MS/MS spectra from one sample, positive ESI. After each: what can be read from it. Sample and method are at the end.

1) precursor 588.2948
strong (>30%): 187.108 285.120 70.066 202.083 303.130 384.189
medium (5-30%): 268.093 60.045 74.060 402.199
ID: Low-mass fragments fit 74.060 C3H8NO+, 70.066 C4H8N+, 60.045 C2H6NO+. RT 1.1 min.

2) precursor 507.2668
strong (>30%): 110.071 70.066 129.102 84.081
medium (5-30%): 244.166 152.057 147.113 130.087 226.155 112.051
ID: Formula candidates: C21H39N4O10+, score 0.15. Low-mass fragments fit 147.113 C6H15N2O2+, 130.087 C6H12NO2+, 84.081 C5H10N+, 70.066 C4H8N+. RT 1.6 min.

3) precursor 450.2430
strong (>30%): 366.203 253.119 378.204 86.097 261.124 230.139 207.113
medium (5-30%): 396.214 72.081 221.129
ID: Probably not a sample metabolite as such: magnesium adduct ion, MgC18H39N4O5Cl+. RT 1.9 min.

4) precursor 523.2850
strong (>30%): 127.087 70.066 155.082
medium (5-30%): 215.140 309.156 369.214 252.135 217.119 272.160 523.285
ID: Ion C24H39N6O7+, likely [M+H]+ of C24H38N6O7; structure open. Class: Polypeptides. This scan alone may not settle the call. RT 2.0 min.
Chance of each structure for C24H38N6O7 [M+H]+: CC(C)C(NC(=O)C1CCCN1C(=O)CNC(=O)C1CCCN1C(=O)C1CCCN1C(=O)CN)C(=O)O (in silico): 0.15; other: 0.85
Assigned peaks: 70.066 C4H8N+; 127.087 C6H11N2O+; 155.082 C7H11N2O2+; 215.140 C10H19N2O3+; 252.135 C12H18N3O3+; 309.156 C14H21N4O4+; 369.214 C17H29N4O5+; 523.285 precursor

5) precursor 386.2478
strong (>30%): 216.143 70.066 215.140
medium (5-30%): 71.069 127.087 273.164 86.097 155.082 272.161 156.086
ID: Ion C18H33N4O5+, likely [M+H]+ of C18H32N4O5; structure open. Class: Polypeptides. What was isolated is the M+1 isotope of that ion. RT 3.1 min.

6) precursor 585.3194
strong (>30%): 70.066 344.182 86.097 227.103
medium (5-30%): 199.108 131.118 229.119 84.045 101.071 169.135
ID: Formula candidates: C32H45N2O8+, score 0.10. Low-mass fragments fit 169.135 C9H17N2O+, 101.071 C4H9N2O+, 86.097 C5H12N+, 84.045 C4H6NO+, 70.066 C4H8N+. RT 3.3 min.

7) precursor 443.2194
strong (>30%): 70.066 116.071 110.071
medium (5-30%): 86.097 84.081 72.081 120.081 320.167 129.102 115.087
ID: Formula candidates: C25H27N6O2+, score 0.15. Low-mass fragments fit 120.081 C8H10N+, 116.071 C5H10NO2+, 115.087 C5H11N2O+, 110.071 C5H8N3+, 86.097 C5H12N+, 84.081 C5H10N+, 72.081 C4H10N+, 70.066 C4H8N+. RT 4.0 min.

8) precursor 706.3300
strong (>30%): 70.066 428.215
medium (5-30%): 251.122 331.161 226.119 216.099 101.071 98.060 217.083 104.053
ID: Low-mass fragments fit 101.071 C4H9N2O+, 98.060 C5H8NO+, 70.066 C4H8N+. RT 4.2 min.

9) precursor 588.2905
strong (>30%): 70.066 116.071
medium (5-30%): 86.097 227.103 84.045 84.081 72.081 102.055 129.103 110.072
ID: Low-mass fragments fit 129.103 C6H13N2O+, 116.071 C5H10NO2+, 102.055 C4H8NO2+, 86.097 C5H12N+, 84.081 C5H10N+, 84.045 C4H6NO+, 72.081 C4H10N+, 70.066 C4H8N+. RT 4.6 min.

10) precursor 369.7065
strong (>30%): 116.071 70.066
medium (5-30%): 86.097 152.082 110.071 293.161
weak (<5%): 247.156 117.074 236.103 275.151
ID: Low-mass fragments fit 116.071 C5H10NO2+, 110.071 C5H8N3+, 86.097 C5H12N+, 70.066 C4H8N+. RT 4.8 min.

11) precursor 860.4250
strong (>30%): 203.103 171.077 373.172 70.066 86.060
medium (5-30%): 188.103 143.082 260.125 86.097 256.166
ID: Low-mass fragments fit 171.077 C7H11N2O3+, 143.082 C6H11N2O2+, 86.097 C5H12N+, 86.060 C4H8NO+, 70.066 C4H8N+. RT 4.8 min.

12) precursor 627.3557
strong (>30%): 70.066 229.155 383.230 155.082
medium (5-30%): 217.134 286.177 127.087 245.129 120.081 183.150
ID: [M+H]+ of C32H46N6O7; probably Isoleucine, L-prolyl-phenylalanyl-prolylglycyl-prolyl-, CCC(C)C(NC(=O)C1CCCN1C(=O)CNC(=O)C1CCCN1C(=O)C(Cc1ccccc1)NC(=O)C1CCCN1)C(=O)O or a near isomer. Class: Polypeptides. RT 5.1 min.
Chance of each structure for C32H46N6O7 [M+H]+: Isoleucine, L-prolyl-phenylalanyl-prolylglycyl-prolyl-, CCC(C)C(NC(=O)C1CCCN1C(=O)CNC(=O)C1CCCN1C(=O)C(Cc1ccccc1)NC(=O)C1CCCN1)C(=O)O: 0.74; other: 0.26
Assigned peaks: 70.066 C4H8N+; 120.081 C8H10N+; 127.087 C6H11N2O+; 155.082 C7H11N2O2+; 183.150 C10H19N2O+; 217.134 C13H17N2O+; 229.155 C11H21N2O3+; 245.129 C14H17N2O2+; 286.177 C13H24N3O4+; 383.230 C18H31N4O5+

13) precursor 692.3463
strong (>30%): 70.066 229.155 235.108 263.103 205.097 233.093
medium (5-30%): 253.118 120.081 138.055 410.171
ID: Low-mass fragments fit 120.081 C8H10N+, 70.066 C4H8N+. RT 5.2 min.

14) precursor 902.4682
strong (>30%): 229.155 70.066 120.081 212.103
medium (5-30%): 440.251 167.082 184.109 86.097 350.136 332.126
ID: [M+H]+ of C42H63N9O13; a weak lead is CCC(C)C(NC(=O)C1CCCN1C(=O)C(CC(N)=O)NC(=O)C1CCCN1C(=O)C(NC(=O)C(CC(=O)O)NC(=O)C(CO)NC(=O)C(N)Cc1ccccc1)C(C)CC)C(=O)O or something close to it. Class: Peptidomimetics. RT 5.4 min.
Chance of each structure for C42H63N9O13 [M+H]+: CCC(C)C(NC(=O)C1CCCN1C(=O)C(CC(N)=O)NC(=O)C1CCCN1C(=O)C(NC(=O)C(CC(=O)O)NC(=O)C(CO)NC(=O)C(N)Cc1ccccc1)C(C)CC)C(=O)O: 0.28; CCC(C)C(NC(=O)C(CC(=O)O)NC(=O)C(CO)NC(=O)C(N)Cc1ccccc1)C(=O)N1CCCC1C(=O)NC(CC(N)=O)C(=O)N1CCCC1C(=O)NC(CC(C)C)C(=O)O (in silico): 0.03; other: 0.69
Assigned peaks: 70.066 C4H8N+; 86.097 C5H12N+; 120.081 C8H10N+; 167.082 C8H11N2O2+; 184.109 C8H14N3O2+; 212.103 C9H14N3O3+; 229.155 C11H21N2O3+

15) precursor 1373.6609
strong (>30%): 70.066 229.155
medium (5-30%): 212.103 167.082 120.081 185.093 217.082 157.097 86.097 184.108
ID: Low-mass fragments fit 167.082 C8H11N2O2+, 120.081 C8H10N+, 86.097 C5H12N+, 70.066 C4H8N+. RT 6.0 min.

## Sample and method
Acquired on: Q Exactive
Preparation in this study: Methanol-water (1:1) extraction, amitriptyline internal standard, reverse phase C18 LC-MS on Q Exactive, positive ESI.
Time: 24 h
Medium: diluted BHI
Extract: methanol-water (1:1)
Run type: medium control
Setting: anaerobic
Method: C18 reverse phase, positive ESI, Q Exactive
Treatment: IQ
Data set: Bacteroides thetaiotaomicron
Keywords: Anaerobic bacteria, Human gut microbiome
